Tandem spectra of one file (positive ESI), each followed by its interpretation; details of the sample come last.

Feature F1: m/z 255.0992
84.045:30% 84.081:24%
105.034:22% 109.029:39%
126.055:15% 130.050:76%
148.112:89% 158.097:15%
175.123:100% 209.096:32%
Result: Best ion formula, uncertain: C11H15N2O5+. This scan alone may not settle the call. Observed at 0.6 min.
Peaks: 84.045: C4H6NO+; 84.081: C5H10N+; 105.034: C7H5O+; 109.029: C6H5O2+; 126.055: C6H8NO2+; 130.050: C5H8NO3+; 148.112: C10H14N+

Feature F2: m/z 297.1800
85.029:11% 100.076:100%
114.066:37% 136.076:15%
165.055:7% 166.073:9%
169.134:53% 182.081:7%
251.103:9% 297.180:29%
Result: Best ion formula, uncertain: C15H25N2O4+. Observed at 0.6 min.
Peaks: 85.029: C4H5O2+; 100.076: C5H10NO+; 136.076: C8H10NO+; 165.055: C9H9O3+; 169.134: C9H17N2O+; 182.081: C9H12NO3+; 297.180: C15H25N2O4+ precursor

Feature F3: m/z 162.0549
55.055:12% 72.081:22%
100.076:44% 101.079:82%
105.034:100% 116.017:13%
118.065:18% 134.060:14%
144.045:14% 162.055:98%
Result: Best ion formula, uncertain: C9H8NO2+. Observed at 0.6 min.

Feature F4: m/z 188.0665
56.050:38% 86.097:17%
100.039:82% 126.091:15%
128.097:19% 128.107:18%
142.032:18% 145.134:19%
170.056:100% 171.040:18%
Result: Ion formula C6H10N3O4+; adduct and structure open. This scan alone may not settle the call. Observed at 0.7 min.
Peaks: 56.050: C3H6N+; 100.039: C4H6NO2+ loss of C2H4N2O2; 170.056: C6H8N3O3+ loss of H2O; 171.040: C6H7N2O4+ loss of NH3

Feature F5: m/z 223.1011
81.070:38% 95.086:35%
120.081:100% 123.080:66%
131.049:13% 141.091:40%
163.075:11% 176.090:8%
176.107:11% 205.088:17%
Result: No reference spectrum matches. Formula: undetermined. Small ions: 120.081 C8H10N+, 95.086 C7H11+, 81.070 C6H9+. Observed at 0.7 min.

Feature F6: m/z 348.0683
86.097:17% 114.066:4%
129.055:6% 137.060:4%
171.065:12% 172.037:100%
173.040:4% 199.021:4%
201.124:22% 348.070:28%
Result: C14H15NNaO8+; most likely C14H15NO8 as [M+Na]+. No structure assigned. Observed at 0.7 min.
Ranked candidates for C14H15NO8 [M+Na]+: Dihyroxy-1H-indole glucuronide I, O=C(O)C1OC(Oc2cc3[nH]ccc3cc2O)C(O)C(O)C1O (0.08); O=C1Nc2ccccc2C1OC1OC(C(=O)O)C(O)C(O)C1O (in silico) (0.05); something else (0.87)
Peaks: 129.055: C6H9O3+; 137.060: C8H9O2+; 171.065: C8H11O4+; 172.037: C8H7NNaO2+; 348.070: C14H15NNaO8+ precursor

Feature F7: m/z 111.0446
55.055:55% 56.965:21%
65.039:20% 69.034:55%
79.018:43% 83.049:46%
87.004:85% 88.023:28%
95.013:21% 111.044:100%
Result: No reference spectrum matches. Formula: undetermined. Neutral losses: CO to 83.049, CH4O to 79.018, C2H2O to 69.034, CH2O2 to 65.039. Small ions: 95.013 C5H3O2+, 83.049 C5H7O+, 79.018 C5H3O+, 69.034 C4H5O+, 65.039 C5H5+, 55.055 C4H7+. Observed at 0.7 min.

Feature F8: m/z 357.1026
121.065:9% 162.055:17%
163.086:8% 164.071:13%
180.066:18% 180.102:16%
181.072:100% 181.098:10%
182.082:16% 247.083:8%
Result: Best ion formula, uncertain: C13H17N4O8+. Observed at 0.7 min.
Peaks: 121.065: C8H9O+; 162.055: C9H8NO2+; 163.086: C9H11N2O+; 164.071: C9H10NO2+; 180.066: C9H10NO3+; 180.102: C10H14NO2+; 181.072: C7H9N4O2+; 181.098: C9H13N2O2+; 182.082: C9H12NO3+; 247.083: C11H11N4O3+

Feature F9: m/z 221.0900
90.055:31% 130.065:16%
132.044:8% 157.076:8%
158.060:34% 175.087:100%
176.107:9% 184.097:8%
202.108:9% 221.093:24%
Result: C11H13N2O3+; most likely C11H12N2O3 as [M+H]+. No structure assigned. Observed at 0.7 min.
Peaks: 90.055: C3H8NO2+; 130.065: C9H8N+ loss of C2H5NO3; 132.044: C8H6NO+ loss of C3H7NO2; 157.076: C10H9N2+ loss of CH2O2 + H2O; 158.060: C10H8NO+ loss of CH5NO2; 175.087: C10H11N2O+ loss of CH2O2; 221.093: C11H13N2O3+ precursor

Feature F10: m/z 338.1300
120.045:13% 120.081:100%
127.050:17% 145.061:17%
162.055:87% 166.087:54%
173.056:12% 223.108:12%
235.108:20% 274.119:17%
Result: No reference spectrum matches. Formula: undetermined. Small ions: 173.056 C6H9N2O4+, 145.061 C5H9N2O3+, 127.050 C5H7N2O2+, 120.081 C8H10N+. Observed at 0.7 min.

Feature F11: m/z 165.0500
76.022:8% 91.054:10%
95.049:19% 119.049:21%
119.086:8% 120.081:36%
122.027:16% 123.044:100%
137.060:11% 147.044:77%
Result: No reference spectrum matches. Formula: undetermined. Small ions: 91.054 C7H7+. Observed at 0.7 min.

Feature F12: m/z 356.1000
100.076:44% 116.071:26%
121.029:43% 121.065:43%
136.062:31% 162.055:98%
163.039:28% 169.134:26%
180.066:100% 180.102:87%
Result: C15H18NO9+; most likely C15H17NO9 as [M+H]+. No structure assigned. Observed at 0.7 min.
Peaks: 100.076: C5H10NO+; 116.071: C5H10NO2+; 121.029: C7H5O2+; 121.065: C8H9O+; 162.055: C9H8NO2+; 163.039: C9H7O3+; 180.066: C9H10NO3+; 180.102: C10H14NO2+

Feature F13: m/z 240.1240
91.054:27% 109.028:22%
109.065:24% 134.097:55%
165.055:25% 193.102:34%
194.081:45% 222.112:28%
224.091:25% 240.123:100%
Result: Best ion formula, uncertain: C12H18NO4+. Observed at 0.8 min.
Ranked candidates for C12H17NO4 [M+H]+: CCOC(=O)c1[nH]c(C)c(CCC(=O)O)c1C (0.14); CC12C(=O)N(CCO)C(=O)C1(C)C1CCC2O1 (0.04); something else (0.82)
Peaks: 91.054: C7H7+; 109.028: C6H5O2+; 109.065: C7H9O+; 134.097: C9H12N+; 165.055: C9H9O3+ loss of C3H9NO; 194.081: C10H12NO3+ loss of C2H6O; 224.091: C11H14NO4+ loss of CH4; 240.123: C12H18NO4+ precursor

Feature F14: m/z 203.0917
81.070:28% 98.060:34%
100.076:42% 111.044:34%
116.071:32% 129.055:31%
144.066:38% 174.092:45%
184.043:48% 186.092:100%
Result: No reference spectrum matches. Formula: undetermined. Small ions: 144.066 C6H10NO3+, 111.044 C6H7O2+, 100.076 C5H10NO+, 98.060 C5H8NO+, 81.070 C6H9+. Observed at 0.8 min.

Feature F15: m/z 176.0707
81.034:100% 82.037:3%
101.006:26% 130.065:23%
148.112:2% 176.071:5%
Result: C10H10NO2+; most likely C10H9NO2 as [M+H]+. No structure assigned. Observed at 0.8 min.
Ranked candidates for C10H9NO2 [M+H]+: O=Cc1cccn1Cc1ccco1 (0.46); something else (0.54)
Peaks: 81.034: C5H5O+ loss of C5H5NO; 130.065: C9H8N+ loss of CH2O2; 176.071: C10H10NO2+ precursor

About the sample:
Sample origin: Homo sapiens
Mass spectrometer: Q Exactive
Preparation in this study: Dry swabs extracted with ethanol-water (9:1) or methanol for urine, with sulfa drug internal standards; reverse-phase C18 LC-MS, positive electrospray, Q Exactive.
This injection: material: urine; method: C18 positive ESI, Q Exactive; extract: methanol; clinical group: healthy
Data set: Amerindians UrbanizationGradient
Tags: feces, urine, skin, urban
